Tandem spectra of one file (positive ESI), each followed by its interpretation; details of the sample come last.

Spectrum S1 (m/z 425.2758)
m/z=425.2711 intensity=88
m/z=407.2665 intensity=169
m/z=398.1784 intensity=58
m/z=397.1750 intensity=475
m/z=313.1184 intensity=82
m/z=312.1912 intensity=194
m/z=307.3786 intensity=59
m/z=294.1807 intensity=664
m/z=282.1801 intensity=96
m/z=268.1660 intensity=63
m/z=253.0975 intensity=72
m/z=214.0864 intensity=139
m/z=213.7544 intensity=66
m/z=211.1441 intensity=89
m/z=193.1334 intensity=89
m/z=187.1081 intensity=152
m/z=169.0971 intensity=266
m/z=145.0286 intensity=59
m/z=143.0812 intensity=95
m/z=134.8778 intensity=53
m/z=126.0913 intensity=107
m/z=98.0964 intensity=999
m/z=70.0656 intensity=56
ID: Ion formula probably C21H37N4O5+. It comes off at 229 s.
Fragment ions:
70.0656: C4H8N+
98.0964: C6H12N+
126.0913: C7H12NO+
143.0812: C6H11N2O2+
145.0286: C9H5O2+
169.0971: C8H13N2O2+
187.1081: C8H15N2O3+
193.1334: C11H17N2O+
211.1441: C11H19N2O2+
214.0864: C13H12NO2+
268.1660: C13H22N3O3+
282.1801: C14H24N3O3+
294.1807: C15H24N3O3+
312.1912: C15H26N3O4+
407.2665: C21H35N4O4+ (H2O lost)
425.2711: precursor

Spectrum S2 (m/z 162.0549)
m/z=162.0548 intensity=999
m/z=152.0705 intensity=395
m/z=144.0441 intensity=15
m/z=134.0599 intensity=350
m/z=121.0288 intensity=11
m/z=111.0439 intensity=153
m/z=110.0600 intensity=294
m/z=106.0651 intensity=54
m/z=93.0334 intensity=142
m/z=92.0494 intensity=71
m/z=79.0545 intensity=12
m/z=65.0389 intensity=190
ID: Ion formula C9H8NO2+; adduct and structure open. It comes off at 230 s.

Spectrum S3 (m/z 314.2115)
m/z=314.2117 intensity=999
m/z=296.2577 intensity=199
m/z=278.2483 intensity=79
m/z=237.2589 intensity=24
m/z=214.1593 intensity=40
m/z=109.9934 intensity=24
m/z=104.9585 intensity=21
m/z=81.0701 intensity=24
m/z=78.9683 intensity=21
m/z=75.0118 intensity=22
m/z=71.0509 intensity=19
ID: Ion formula probably C20H28NO2+. Another ion of the same compound would help confirm this. It comes off at 234 s.

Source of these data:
Source given for the study: environmental samples
MS platform: Q Exactive
Study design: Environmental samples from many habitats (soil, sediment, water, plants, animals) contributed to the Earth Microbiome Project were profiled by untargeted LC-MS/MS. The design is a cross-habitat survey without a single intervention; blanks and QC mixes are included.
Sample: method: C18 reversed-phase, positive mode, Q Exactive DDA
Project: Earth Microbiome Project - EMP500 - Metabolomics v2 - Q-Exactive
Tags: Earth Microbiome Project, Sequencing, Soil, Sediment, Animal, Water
